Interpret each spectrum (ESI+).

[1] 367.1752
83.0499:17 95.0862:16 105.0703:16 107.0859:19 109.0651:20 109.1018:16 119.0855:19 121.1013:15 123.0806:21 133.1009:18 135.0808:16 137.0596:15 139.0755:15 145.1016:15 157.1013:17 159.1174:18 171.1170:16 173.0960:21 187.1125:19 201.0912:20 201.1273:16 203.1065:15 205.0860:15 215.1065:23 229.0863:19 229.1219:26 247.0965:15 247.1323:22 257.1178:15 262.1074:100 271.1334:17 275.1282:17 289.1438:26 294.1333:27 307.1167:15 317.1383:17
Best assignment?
Ion C19H27O7+, likely [M+H]+ of C19H26O7; structure open. tR 486 s.
Peak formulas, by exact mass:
317.1383 C18H21O5+ (loss of CH6O2)
289.1438 C17H21O4+ (loss of C2H6O3)
275.1282 C16H19O4+ (loss of C3H8O3)
271.1334 C17H19O3+ (loss of C2H8O4)
257.1178 C16H17O3+
247.0965 C14H15O4+
215.1065 C14H15O2+
205.0860 C12H13O3+
203.1065 C13H15O2+
201.1273 C14H17O+
201.0912 C13H13O2+
187.1125 C13H15O+
173.0960 C12H13O+
171.1170 C13H15+
159.1174 C12H15+
157.1013 C12H13+
145.1016 C11H13+
139.0755 C8H11O2+
137.0596 C8H9O2+
135.0808 C9H11O+
119.0855 C9H11+
109.1018 C8H13+
109.0651 C7H9O+
107.0859 C8H11+
105.0703 C8H9+
95.0862 C7H11+
83.0499 C5H7O+

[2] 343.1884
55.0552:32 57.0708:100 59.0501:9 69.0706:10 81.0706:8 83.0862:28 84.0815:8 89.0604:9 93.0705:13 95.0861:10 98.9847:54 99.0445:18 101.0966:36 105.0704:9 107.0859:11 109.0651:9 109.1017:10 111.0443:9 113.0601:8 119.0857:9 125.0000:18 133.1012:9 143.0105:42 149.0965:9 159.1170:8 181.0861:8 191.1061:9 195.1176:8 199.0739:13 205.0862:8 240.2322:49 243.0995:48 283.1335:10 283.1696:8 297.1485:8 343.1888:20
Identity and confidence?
Ion formula probably C14H32O7P+. tR 487 s.
Candidates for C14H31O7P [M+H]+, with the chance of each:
bis(2-butoxyethyl) 2-hydroxyethyl phosphate, CCCCOCCOP(=O)(OCCO)OCCOCCCC 0.27
none of these 0.73
Peak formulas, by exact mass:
343.1888 C14H32O7P+ (precursor)
243.0995 C8H20O6P+
199.0739 C6H16O5P+
181.0861 C10H13O3+
159.1170 C12H15+
149.0965 C10H13O+
143.0105 C2H8O5P+
125.0000 C2H6O4P+
119.0857 C9H11+
113.0601 C6H9O2+
111.0443 C6H7O2+
109.1017 C8H13+
109.0651 C7H9O+
107.0859 C8H11+
105.0704 C8H9+
101.0966 C6H13O+
99.0445 C5H7O2+
98.9847 H4O4P+
95.0861 C7H11+
93.0705 C7H9+
89.0604 C4H9O2+
83.0862 C6H11+
81.0706 C6H9+
69.0706 C5H9+
59.0501 C3H7O+
57.0708 C4H9+
55.0552 C4H7+

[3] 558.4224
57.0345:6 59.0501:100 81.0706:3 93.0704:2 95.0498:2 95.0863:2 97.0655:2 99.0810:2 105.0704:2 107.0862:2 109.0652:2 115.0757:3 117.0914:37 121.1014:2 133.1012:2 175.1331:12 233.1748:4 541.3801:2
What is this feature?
[M+NH4]+ of C27H56O10, probably PPG (9), CC(O)COC(C)COC(C)COC(C)COC(C)COC(C)COC(C)COC(C)COC(C)CO. tR 496 s.
Candidates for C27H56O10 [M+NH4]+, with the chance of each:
PPG (9), CC(O)COC(C)COC(C)COC(C)COC(C)COC(C)COC(C)COC(C)COC(C)CO 0.88
none of these 0.12
Peak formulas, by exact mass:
233.1748 C12H25O4+
175.1331 C9H19O3+
117.0914 C6H13O2+
59.0501 C3H7O+
57.0345 C3H5O+

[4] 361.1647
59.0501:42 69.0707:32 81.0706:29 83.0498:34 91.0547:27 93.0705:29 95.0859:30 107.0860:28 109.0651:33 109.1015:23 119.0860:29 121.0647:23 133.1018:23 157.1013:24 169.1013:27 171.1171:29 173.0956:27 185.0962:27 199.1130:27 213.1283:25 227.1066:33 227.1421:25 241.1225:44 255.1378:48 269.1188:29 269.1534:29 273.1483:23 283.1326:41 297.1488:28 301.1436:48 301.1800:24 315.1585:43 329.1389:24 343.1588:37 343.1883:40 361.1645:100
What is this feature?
Ion C20H25O6+, likely [M+H]+ of C20H24O6; structure open. tR 489 s.
Peak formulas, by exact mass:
361.1645 C20H25O6+ (precursor)
329.1389 C19H21O5+ (loss of CH4O)
301.1436 C18H21O4+ (loss of C2H4O2)
297.1488 C19H21O3+ (loss of CH2O2 + H2O)
269.1188 C17H17O3+ (loss of C3H8O3)
255.1378 C17H19O2+
241.1225 C16H17O2+
227.1066 C15H15O2+
213.1283 C15H17O+
199.1130 C14H15O+
185.0962 C13H13O+
173.0956 C12H13O+
171.1171 C13H15+
169.1013 C13H13+
157.1013 C12H13+
121.0647 C8H9O+
119.0860 C9H11+
109.1015 C8H13+
109.0651 C7H9O+
107.0860 C8H11+
95.0859 C7H11+
93.0705 C7H9+
91.0547 C7H7+
83.0498 C5H7O+
81.0706 C6H9+
69.0707 C5H9+
59.0501 C3H7O+

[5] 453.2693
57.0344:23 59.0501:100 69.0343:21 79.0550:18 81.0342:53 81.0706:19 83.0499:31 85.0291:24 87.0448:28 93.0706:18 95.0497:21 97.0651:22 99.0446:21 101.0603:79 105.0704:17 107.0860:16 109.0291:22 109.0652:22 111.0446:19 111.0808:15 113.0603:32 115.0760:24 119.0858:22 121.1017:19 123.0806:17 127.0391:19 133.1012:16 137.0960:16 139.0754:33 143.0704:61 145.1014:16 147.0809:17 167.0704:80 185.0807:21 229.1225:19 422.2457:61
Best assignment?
Ion C21H41O10+, likely [M+H]+ of C21H40O10; structure open. This scan alone may not settle the call. tR 486 s.
Peak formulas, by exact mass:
229.1225 C15H17O2+
185.0807 C9H13O4+
167.0704 C9H11O3+
147.0809 C10H11O+
145.1014 C11H13+
143.0704 C7H11O3+
139.0754 C8H11O2+
137.0960 C9H13O+
127.0391 C6H7O3+
119.0858 C9H11+
115.0760 C6H11O2+
113.0603 C6H9O2+
111.0808 C7H11O+
111.0446 C6H7O2+
109.0652 C7H9O+
109.0291 C6H5O2+
107.0860 C8H11+
105.0704 C8H9+
101.0603 C5H9O2+
99.0446 C5H7O2+
97.0651 C6H9O+
95.0497 C6H7O+
93.0706 C7H9+
87.0448 C4H7O2+
85.0291 C4H5O2+
83.0499 C5H7O+
81.0706 C6H9+
81.0342 C5H5O+
79.0550 C6H7+
69.0343 C4H5O+
59.0501 C3H7O+
57.0344 C3H5O+

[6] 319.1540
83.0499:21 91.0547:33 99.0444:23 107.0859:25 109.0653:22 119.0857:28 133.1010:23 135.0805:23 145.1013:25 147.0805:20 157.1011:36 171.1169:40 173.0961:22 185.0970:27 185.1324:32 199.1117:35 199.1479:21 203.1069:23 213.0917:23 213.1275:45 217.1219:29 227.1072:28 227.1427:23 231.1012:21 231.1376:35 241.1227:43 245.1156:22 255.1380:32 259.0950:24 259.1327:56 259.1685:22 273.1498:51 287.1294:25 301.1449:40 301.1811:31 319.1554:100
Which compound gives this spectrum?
The ion is C18H23O5+. This scan alone may not settle the call. tR 484 s.
Peak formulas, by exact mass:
319.1554 C18H23O5+ (precursor)
301.1449 C18H21O4+ (loss of H2O)
287.1294 C17H19O4+ (loss of CH4O)
273.1498 C17H21O3+ (loss of CH2O2)
255.1380 C17H19O2+ (loss of CH2O2 + H2O)
241.1227 C16H17O2+ (loss of C2H6O3)
227.1072 C15H15O2+ (loss of C3H8O3)
213.1275 C15H17O+
213.0917 C14H13O2+
203.1069 C13H15O2+
199.1479 C15H19+
199.1117 C14H15O+
185.1324 C14H17+
185.0970 C13H13O+
173.0961 C12H13O+
171.1169 C13H15+
157.1011 C12H13+
147.0805 C10H11O+
145.1013 C11H13+
135.0805 C9H11O+
119.0857 C9H11+
109.0653 C7H9O+
107.0859 C8H11+
99.0444 C5H7O2+
91.0547 C7H7+
83.0499 C5H7O+

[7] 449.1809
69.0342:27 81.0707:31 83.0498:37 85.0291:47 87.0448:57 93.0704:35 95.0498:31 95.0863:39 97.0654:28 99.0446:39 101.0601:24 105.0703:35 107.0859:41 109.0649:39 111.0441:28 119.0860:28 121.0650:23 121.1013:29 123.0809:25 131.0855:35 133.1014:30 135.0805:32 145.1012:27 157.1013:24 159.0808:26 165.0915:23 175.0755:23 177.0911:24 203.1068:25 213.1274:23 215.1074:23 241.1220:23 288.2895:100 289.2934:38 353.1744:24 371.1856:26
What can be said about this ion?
By mass alone: 157.1013 C12H13+, 145.1012 C11H13+, 135.0805 C9H11O+, 131.0855 C10H11+, 121.0650 C8H9O+, 119.0860 C9H11+, 111.0441 C6H7O2+, 109.0649 C7H9O+, 107.0859 C8H11+, 105.0703 C8H9+, 101.0601 C5H9O2+, 99.0446 C5H7O2+, 97.0654 C6H9O+, 95.0863 C7H11+, 95.0498 C6H7O+, 93.0704 C7H9+, 87.0448 C4H7O2+, 85.0291 C4H5O2+, 83.0498 C5H7O+, 81.0707 C6H9+, 69.0342 C4H5O+. tR 486 s.

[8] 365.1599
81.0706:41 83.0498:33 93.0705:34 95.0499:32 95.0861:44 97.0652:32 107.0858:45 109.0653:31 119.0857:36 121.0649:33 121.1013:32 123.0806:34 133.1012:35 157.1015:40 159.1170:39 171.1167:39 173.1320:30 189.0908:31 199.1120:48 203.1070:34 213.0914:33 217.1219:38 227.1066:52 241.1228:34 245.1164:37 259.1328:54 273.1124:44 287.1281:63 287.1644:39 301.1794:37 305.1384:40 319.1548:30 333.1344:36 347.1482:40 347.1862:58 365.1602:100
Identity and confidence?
Ion C19H25O7+, likely [M+H]+ of C19H24O7; structure open. tR 488 s.
Peak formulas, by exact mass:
365.1602 C19H25O7+ (precursor)
333.1344 C18H21O6+ (loss of CH4O)
319.1548 C18H23O5+ (loss of CH2O2)
305.1384 C17H21O5+ (loss of C2H4O2)
287.1644 C18H23O3+ (loss of CH2O4)
287.1281 C17H19O4+ (loss of C2H6O3)
273.1124 C16H17O4+ (loss of C3H8O3)
259.1328 C16H19O3+
241.1228 C16H17O2+
227.1066 C15H15O2+
213.0914 C14H13O2+
203.1070 C13H15O2+
199.1120 C14H15O+
189.0908 C12H13O2+
171.1167 C13H15+
159.1170 C12H15+
157.1015 C12H13+
121.0649 C8H9O+
119.0857 C9H11+
109.0653 C7H9O+
107.0858 C8H11+
97.0652 C6H9O+
95.0861 C7H11+
95.0499 C6H7O+
93.0705 C7H9+
83.0498 C5H7O+
81.0706 C6H9+

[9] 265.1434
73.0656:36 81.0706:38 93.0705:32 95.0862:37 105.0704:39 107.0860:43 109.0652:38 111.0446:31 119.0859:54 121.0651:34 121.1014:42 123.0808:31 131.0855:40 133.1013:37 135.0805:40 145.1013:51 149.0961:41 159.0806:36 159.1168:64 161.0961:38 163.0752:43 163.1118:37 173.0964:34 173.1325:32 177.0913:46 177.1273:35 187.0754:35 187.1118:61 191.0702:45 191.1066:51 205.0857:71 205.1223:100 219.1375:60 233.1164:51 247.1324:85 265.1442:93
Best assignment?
The ion is C15H21O4+. This scan alone may not settle the call. tR 495 s.
Peak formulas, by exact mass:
265.1442 C15H21O4+ (precursor)
205.1223 C13H17O2+ (loss of C2H4O2)
205.0857 C12H13O3+ (loss of C3H8O)
191.1066 C12H15O2+ (loss of C3H6O2)
191.0702 C11H11O3+ (loss of C4H10O)
187.1118 C13H15O+ (loss of C2H6O3)
187.0754 C12H11O2+ (loss of C3H10O2)
177.1273 C12H17O+ (loss of C3H4O3)
177.0913 C11H13O2+ (loss of C4H8O2)
173.1325 C13H17+ (loss of C2H4O4)
173.0964 C12H13O+ (loss of C3H8O3)
163.1118 C11H15O+
163.0752 C10H11O2+
161.0961 C11H13O+
159.1168 C12H15+
159.0806 C11H11O+
149.0961 C10H13O+
145.1013 C11H13+
135.0805 C9H11O+
131.0855 C10H11+
121.0651 C8H9O+
119.0859 C9H11+
111.0446 C6H7O2+
109.0652 C7H9O+
107.0860 C8H11+
105.0704 C8H9+
95.0862 C7H11+
93.0705 C7H9+
81.0706 C6H9+
73.0656 C4H9O+

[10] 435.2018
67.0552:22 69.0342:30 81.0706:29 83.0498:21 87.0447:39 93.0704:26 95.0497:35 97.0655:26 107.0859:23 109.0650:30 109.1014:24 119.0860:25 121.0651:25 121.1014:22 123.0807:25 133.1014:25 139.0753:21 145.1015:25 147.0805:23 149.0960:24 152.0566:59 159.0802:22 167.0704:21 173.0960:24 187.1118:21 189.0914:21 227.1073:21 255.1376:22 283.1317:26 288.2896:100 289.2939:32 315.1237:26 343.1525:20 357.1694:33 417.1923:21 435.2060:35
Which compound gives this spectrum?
Ion C23H31O8+, likely [M+H]+ of C23H30O8; structure open. tR 486 s.
Peak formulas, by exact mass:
435.2060 C23H31O8+ (precursor)
417.1923 C23H29O7+ (loss of H2O)
357.1694 C21H25O5+ (loss of C2H6O3)
315.1237 C18H19O5+
227.1073 C15H15O2+
189.0914 C12H13O2+
187.1118 C13H15O+
173.0960 C12H13O+
167.0704 C9H11O3+
159.0802 C11H11O+
149.0960 C10H13O+
147.0805 C10H11O+
145.1015 C11H13+
139.0753 C8H11O2+
121.0651 C8H9O+
119.0860 C9H11+
109.1014 C8H13+
109.0650 C7H9O+
107.0859 C8H11+
97.0655 C6H9O+
95.0497 C6H7O+
93.0704 C7H9+
87.0447 C4H7O2+
83.0498 C5H7O+
81.0706 C6H9+
69.0342 C4H5O+
67.0552 C5H7+

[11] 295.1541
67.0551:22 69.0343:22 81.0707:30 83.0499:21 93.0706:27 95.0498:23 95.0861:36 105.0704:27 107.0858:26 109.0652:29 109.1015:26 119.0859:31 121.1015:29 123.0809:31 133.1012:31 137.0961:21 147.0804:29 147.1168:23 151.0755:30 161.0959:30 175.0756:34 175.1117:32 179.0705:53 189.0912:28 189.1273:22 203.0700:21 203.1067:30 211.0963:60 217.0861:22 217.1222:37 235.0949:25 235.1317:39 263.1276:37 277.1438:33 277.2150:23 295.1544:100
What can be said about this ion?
Ion C16H23O5+, likely [M+H]+ of C16H22O5; structure open. tR 492 s.
Peak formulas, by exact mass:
295.1544 C16H23O5+ (precursor)
277.1438 C16H21O4+ (loss of H2O)
263.1276 C15H19O4+ (loss of CH4O)
217.1222 C14H17O2+ (loss of C2H6O3)
217.0861 C13H13O3+ (loss of C3H10O2)
211.0963 C11H15O4+ (loss of C5H8O)
203.1067 C13H15O2+ (loss of C3H8O3)
189.1273 C13H17O+
189.0912 C12H13O2+
179.0705 C10H11O3+
175.1117 C12H15O+
175.0756 C11H11O2+
161.0959 C11H13O+
151.0755 C9H11O2+
147.1168 C11H15+
147.0804 C10H11O+
137.0961 C9H13O+
119.0859 C9H11+
109.1015 C8H13+
109.0652 C7H9O+
107.0858 C8H11+
105.0704 C8H9+
95.0861 C7H11+
95.0498 C6H7O+
93.0706 C7H9+
83.0499 C5H7O+
81.0707 C6H9+
69.0343 C4H5O+
67.0551 C5H7+

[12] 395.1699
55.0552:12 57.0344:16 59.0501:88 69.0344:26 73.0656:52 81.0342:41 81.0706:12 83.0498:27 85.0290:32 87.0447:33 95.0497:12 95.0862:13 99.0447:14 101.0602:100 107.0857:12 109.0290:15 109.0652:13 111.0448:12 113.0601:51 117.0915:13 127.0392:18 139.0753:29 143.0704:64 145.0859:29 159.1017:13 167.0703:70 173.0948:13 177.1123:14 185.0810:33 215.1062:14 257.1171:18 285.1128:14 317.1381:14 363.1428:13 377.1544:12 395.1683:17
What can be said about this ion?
Ion C20H27O8+, likely [M+H]+ of C20H26O8; structure open. tR 496 s.
Peak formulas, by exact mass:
395.1683 C20H27O8+ (precursor)
317.1381 C18H21O5+ (loss of C2H6O3)
285.1128 C17H17O4+
257.1171 C16H17O3+
185.0810 C9H13O4+
177.1123 C8H17O4+
167.0703 C9H11O3+
159.1017 C8H15O3+
145.0859 C7H13O3+
143.0704 C7H11O3+
139.0753 C8H11O2+
127.0392 C6H7O3+
117.0915 C6H13O2+
113.0601 C6H9O2+
111.0448 C6H7O2+
109.0652 C7H9O+
109.0290 C6H5O2+
107.0857 C8H11+
101.0602 C5H9O2+
99.0447 C5H7O2+
95.0862 C7H11+
95.0497 C6H7O+
87.0447 C4H7O2+
85.0290 C4H5O2+
83.0498 C5H7O+
81.0706 C6H9+
81.0342 C5H5O+
73.0656 C4H9O+
69.0344 C4H5O+
59.0501 C3H7O+
57.0344 C3H5O+
55.0552 C4H7+

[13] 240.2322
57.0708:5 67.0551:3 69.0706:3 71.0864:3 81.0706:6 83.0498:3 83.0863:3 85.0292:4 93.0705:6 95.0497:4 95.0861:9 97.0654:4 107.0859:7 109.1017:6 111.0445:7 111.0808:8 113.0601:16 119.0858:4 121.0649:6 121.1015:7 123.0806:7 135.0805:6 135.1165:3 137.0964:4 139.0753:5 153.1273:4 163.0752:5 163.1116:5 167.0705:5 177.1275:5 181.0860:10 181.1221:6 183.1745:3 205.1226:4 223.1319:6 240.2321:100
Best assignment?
Ion formula probably C15H30NO+. The call may need more than this one scan. tR 484 s.

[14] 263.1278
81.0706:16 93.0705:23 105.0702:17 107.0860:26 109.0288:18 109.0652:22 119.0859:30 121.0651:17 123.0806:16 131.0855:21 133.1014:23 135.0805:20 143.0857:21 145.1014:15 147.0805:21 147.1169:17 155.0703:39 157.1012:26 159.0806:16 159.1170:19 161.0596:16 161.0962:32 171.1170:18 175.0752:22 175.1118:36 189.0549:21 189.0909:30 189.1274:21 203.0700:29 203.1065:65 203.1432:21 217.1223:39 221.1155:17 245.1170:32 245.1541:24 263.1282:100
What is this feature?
Ion formula probably C15H19O4+. This scan alone may not settle the call. tR 484 s.
Peak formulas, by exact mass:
263.1282 C15H19O4+ (precursor)
245.1170 C15H17O3+ (loss of H2O)
217.1223 C14H17O2+ (loss of CH2O2)
203.1065 C13H15O2+ (loss of C2H4O2)
203.0700 C12H11O3+ (loss of C3H8O)
189.1274 C13H17O+ (loss of C2H2O3)
189.0909 C12H13O2+ (loss of C3H6O2)
189.0549 C11H9O3+ (loss of C4H10O)
175.1118 C12H15O+ (loss of C3H4O3)
175.0752 C11H11O2+ (loss of C4H8O2)
171.1170 C13H15+ (loss of C2H4O4)
161.0962 C11H13O+
161.0596 C10H9O2+
159.1170 C12H15+
159.0806 C11H11O+
157.1012 C12H13+
155.0703 C8H11O3+
147.1169 C11H15+
147.0805 C10H11O+
145.1014 C11H13+
143.0857 C11H11+
135.0805 C9H11O+
131.0855 C10H11+
121.0651 C8H9O+
119.0859 C9H11+
109.0652 C7H9O+
109.0288 C6H5O2+
107.0860 C8H11+
105.0702 C8H9+
93.0705 C7H9+
81.0706 C6H9+

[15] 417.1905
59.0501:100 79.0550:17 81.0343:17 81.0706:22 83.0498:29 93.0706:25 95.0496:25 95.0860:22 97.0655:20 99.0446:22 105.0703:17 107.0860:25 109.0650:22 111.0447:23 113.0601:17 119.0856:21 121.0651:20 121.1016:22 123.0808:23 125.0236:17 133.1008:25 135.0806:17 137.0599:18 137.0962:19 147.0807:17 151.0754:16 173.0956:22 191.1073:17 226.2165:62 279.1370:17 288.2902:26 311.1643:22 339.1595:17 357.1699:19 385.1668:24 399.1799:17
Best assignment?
Ion C23H29O7+, likely [M+H]+ of C23H28O7; structure open. tR 486 s.
Peak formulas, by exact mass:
399.1799 C23H27O6+ (loss of H2O)
385.1668 C22H25O6+ (loss of CH4O)
357.1699 C21H25O5+ (loss of C2H4O2)
339.1595 C21H23O4+ (loss of C2H6O3)
311.1643 C20H23O3+
191.1073 C12H15O2+
151.0754 C9H11O2+
147.0807 C10H11O+
137.0962 C9H13O+
137.0599 C8H9O2+
135.0806 C9H11O+
125.0236 C6H5O3+
121.0651 C8H9O+
119.0856 C9H11+
113.0601 C6H9O2+
111.0447 C6H7O2+
109.0650 C7H9O+
107.0860 C8H11+
105.0703 C8H9+
99.0446 C5H7O2+
97.0655 C6H9O+
95.0860 C7H11+
95.0496 C6H7O+
93.0706 C7H9+
83.0498 C5H7O+
81.0706 C6H9+
81.0343 C5H5O+
79.0550 C6H7+
59.0501 C3H7O+

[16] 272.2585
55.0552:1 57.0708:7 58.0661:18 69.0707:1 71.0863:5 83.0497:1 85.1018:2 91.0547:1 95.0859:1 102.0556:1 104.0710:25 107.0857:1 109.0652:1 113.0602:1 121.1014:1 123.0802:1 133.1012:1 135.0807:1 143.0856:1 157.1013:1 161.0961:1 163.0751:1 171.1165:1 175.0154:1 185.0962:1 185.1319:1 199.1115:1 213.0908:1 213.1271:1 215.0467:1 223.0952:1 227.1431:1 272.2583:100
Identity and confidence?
Ion C16H34NO2+, likely [M+H]+ of C16H33NO2; structure open. Likely class: Carboxylic acids and derivatives. tR 495 s.
Candidates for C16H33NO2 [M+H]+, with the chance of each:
2-(Dodecyldimethylammonio)acetate, CCCCCCCCCCCC[N+](C)(C)CC(=O)[O-] 0.48
none of these 0.52
Peak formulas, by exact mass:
272.2583 C16H34NO2+ (precursor)
113.0602 C6H9O2+
104.0710 C4H10NO2+
85.1018 C6H13+
71.0863 C5H11+
58.0661 C3H8N+
57.0708 C4H9+

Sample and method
Source given for the study: environmental samples
This injection: material: algae extract 15% in marine DOM; extract: PPL solid-phase extraction; method: laboratory 12
Title: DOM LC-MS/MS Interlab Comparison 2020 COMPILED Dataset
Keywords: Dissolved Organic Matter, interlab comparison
